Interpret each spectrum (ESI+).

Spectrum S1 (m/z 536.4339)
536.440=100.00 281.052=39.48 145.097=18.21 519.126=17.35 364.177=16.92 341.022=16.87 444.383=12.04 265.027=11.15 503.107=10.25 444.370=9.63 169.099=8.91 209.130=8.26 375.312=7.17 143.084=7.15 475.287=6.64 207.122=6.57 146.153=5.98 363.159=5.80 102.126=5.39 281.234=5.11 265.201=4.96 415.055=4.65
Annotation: Small ions: 146.153 C8H20NO+, 145.097 C6H13N2O2+. RT 9.5 min.

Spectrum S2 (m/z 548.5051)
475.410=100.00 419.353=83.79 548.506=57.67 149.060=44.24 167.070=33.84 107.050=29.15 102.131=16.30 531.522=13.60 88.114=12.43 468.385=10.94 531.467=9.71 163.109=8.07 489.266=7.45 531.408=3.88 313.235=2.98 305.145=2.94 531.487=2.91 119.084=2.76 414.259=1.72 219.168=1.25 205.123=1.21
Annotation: Tentative composition C35H66NO3+. A better scan would help confirm this. RT 9.5 min.
Ranked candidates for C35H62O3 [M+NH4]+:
- Irganox 1076, CCCCCCCCCCCCCCCCCCOC(=O)CCc1cc(C(C)(C)C)c(O)c(C(C)(C)C)c1 (0.42)
- not listed (0.58)
Peak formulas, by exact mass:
- m/z 548.506 C35H66NO3+ precursor
- m/z 419.353 C27H47O3+ (C8H19N lost)
- m/z 167.070 C9H11O3+
- m/z 149.060 C9H9O2+
- m/z 107.050 C7H7O+

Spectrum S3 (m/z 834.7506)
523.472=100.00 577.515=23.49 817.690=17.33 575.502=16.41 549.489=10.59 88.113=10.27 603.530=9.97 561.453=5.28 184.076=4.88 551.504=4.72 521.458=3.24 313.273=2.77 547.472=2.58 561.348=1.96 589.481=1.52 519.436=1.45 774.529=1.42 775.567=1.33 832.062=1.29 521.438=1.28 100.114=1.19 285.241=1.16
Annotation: Tentative composition C52H100NO6+. RT 9.6 min.
Peak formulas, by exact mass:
- m/z 575.502 C37H67O4+
- m/z 551.504 C35H67O4+
- m/z 549.489 C35H65O4+
- m/z 523.472 C33H63O4+
- m/z 184.076 C12H10NO+

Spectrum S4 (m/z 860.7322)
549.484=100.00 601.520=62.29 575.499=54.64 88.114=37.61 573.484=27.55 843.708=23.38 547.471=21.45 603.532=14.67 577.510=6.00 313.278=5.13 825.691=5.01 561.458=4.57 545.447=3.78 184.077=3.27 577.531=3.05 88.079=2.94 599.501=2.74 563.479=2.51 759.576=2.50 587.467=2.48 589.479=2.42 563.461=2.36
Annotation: Composition C53H98NO7+; not identified further. A better scan would help confirm this. RT 9.6 min.

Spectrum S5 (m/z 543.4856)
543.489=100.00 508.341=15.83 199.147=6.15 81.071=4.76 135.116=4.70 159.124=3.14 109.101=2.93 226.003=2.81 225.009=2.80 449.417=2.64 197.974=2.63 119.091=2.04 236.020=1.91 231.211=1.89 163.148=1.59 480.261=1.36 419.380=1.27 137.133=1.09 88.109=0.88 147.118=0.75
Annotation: Small ions: 163.148 C12H19+, 159.124 C6H15N4O+, 137.133 C10H17+, 109.101 C8H13+. RT 9.7 min.

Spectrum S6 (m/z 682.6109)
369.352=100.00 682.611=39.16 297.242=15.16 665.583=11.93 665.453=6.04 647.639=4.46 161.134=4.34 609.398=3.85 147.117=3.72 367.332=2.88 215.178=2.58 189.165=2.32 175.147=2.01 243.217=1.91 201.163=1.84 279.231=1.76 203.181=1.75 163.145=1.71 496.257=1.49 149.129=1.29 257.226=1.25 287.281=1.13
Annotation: Likely the lipid CE 18:2;O (C45H76O3, [M+NH4]+). A better scan would help confirm this. RT 9.7 min.
Peak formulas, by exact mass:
- m/z 682.611 C45H80NO3+ precursor
- m/z 369.352 C27H45+
- m/z 297.242 C18H33O3+

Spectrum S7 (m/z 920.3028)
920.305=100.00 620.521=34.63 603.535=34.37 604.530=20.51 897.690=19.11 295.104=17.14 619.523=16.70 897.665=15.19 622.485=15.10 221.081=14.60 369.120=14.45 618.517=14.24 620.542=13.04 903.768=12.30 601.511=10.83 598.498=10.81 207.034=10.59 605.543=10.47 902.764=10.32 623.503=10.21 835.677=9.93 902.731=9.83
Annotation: Likely siloxane background ion. A better scan would help confirm this. RT 9.7 min.

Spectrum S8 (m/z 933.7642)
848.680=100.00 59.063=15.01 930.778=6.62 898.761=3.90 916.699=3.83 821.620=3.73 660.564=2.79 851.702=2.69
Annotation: Tentative composition C59H101N2O6+. Another ion of the same compound would help confirm this. RT 9.7 min.
Peak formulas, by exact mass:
- m/z 848.680 C54H90NO6+ (C5H11N lost)

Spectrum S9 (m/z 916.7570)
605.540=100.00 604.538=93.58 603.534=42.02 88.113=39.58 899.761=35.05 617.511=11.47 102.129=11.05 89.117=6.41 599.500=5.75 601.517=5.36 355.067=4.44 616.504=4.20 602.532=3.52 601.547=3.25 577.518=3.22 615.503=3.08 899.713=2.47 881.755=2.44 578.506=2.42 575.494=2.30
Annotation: Tentative composition C56H102NO8+. RT 10.0 min.
Peak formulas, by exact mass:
- m/z 899.761 C56H101NO7+•
- m/z 605.540 C38H71NO4+•
- m/z 603.534 C39H71O4+
- m/z 601.517 C39H69O4+

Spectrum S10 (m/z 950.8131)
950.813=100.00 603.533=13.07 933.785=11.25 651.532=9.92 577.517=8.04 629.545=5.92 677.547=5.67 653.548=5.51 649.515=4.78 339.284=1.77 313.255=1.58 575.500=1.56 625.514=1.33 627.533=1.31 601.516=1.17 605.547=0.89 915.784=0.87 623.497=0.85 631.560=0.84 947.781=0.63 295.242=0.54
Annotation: Composition C61H108NO6+; not identified further. A better scan would help confirm this. RT 10.4 min.

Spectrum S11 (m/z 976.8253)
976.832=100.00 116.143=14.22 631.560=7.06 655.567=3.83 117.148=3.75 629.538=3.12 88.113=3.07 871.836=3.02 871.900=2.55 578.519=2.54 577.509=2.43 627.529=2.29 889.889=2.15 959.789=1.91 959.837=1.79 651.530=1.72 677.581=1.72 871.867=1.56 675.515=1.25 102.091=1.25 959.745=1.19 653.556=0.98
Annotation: Tentative composition C63H110NO6+. RT 10.6 min.

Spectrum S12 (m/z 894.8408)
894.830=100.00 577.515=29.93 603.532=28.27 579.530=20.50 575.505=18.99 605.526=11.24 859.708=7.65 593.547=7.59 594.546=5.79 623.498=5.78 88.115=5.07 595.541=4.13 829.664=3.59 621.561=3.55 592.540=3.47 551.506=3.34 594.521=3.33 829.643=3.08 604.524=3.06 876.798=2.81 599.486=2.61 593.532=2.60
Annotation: Composition C56H112NO6+; not identified further. RT 10.6 min.

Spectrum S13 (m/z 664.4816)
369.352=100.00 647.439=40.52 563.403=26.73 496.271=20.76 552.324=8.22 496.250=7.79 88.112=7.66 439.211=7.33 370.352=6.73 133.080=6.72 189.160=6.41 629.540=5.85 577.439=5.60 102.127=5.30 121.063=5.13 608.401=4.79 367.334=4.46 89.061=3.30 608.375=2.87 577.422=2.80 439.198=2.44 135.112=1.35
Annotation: Small ions: 102.127 C6H16N+, 88.112 C5H14N+. RT 10.7 min.

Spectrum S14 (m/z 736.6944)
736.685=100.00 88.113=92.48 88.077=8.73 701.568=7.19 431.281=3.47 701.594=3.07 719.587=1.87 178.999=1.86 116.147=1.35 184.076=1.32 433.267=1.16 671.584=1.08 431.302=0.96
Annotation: Ranked ion formulas (unconfirmed): C50H90NO2+, score 0.88. Small ions: 88.113 C5H14N+, 88.077 C4H10NO+. RT 10.7 min.

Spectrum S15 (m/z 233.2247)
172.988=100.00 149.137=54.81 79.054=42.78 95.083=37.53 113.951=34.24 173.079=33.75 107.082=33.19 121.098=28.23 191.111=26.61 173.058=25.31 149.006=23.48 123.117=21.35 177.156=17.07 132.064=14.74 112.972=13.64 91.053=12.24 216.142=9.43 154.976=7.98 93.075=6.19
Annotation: Small ions: 79.054 C6H7+. RT 11.0 min.

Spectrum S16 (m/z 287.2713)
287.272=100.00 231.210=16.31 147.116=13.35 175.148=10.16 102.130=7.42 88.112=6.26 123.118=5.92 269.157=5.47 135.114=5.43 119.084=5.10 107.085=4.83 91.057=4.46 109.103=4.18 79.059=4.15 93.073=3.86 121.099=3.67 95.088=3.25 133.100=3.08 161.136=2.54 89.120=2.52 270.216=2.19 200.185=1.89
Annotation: Precursor loses C4H8 to 231.210. Small ions: 147.116 C11H15+, 107.085 C8H11+, 88.112 C5H14N+. RT 11.0 min.

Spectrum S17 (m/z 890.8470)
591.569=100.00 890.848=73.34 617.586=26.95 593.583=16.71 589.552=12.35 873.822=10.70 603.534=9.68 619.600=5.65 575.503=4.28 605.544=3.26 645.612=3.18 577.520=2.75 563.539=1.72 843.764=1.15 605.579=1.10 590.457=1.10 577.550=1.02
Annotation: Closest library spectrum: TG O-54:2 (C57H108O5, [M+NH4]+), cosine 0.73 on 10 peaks; too weak to name it. Precursor loses NH3 to 873.822. RT 11.2 min.

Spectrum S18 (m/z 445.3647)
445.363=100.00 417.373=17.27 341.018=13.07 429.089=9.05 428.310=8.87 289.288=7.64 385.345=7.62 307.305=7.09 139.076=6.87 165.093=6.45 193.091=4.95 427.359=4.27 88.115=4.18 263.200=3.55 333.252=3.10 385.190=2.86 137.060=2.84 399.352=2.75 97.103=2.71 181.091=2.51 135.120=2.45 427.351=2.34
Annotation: Precursor loses CO to 417.373, C2H4O2 to 385.345. RT 11.3 min.

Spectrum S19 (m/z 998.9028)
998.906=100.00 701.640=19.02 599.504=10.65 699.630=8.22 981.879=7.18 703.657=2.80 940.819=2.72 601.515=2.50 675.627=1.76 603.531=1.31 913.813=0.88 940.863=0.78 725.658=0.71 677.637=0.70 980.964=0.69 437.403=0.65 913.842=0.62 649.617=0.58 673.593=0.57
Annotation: Composition C64H120NO6+; not identified further. RT 11.3 min.

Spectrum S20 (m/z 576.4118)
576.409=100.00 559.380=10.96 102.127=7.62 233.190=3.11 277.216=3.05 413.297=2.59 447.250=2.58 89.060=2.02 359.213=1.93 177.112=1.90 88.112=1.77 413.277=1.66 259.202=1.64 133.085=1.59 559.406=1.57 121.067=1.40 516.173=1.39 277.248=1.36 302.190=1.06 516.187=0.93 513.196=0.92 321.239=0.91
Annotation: Small ions: 102.127 C6H16N+, 89.060 C4H9O2+, 88.112 C5H14N+. RT 11.4 min.

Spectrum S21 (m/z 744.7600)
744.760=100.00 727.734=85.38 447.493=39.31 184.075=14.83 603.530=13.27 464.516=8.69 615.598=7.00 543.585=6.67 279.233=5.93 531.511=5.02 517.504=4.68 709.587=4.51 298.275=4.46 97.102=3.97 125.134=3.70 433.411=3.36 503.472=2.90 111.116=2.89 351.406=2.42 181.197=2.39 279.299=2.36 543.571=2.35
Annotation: Likely formula C50H94O2 ([M+NH4]+, ion C50H98NO2+). RT 11.4 min.
Ranked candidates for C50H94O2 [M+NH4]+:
- dotriacontyl (9Z,12Z,15Z)-octadeca-9,12,15-trienoate, CCC=CCC=CCC=CCCCCCCCC(=O)OCCCCCCCCCCCCCCCCCCCCCCCCCCCCCCCC (0.28)
- CCC=CCC=CCC=CCCCCCCCC(=O)OCCCCCCCCCCCCCCCCCCCCCCCCCCCCC(C)CC (0.08)
- CCC=CCC=CCC=CCCCCCCCC(=O)OCCCCCCCCCCCCCCCCCCCCCCCCCCCCCC(C)C (0.07)
- not listed (0.57)
Peak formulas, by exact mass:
- m/z 744.760 C50H98NO2+ precursor
- m/z 727.734 C50H95O2+ (NH3 lost)
- m/z 543.585 C39H75+
- m/z 531.511 C36H67O2+
- m/z 447.493 C32H63+
- m/z 298.275 C18H36NO2+
- m/z 279.233 C18H31O2+

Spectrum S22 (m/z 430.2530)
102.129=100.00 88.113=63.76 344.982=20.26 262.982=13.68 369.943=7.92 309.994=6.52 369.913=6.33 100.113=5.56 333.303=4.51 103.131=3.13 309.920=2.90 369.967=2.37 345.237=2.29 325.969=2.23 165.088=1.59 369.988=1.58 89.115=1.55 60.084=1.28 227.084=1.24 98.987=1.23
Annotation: Small ions: 102.129 C6H16N+, 100.113 C6H14N+. RT 15.1 min.

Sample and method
Sample origin: Rattus norvegicus
Material: plasma
Method: RP LC-QTOF
Data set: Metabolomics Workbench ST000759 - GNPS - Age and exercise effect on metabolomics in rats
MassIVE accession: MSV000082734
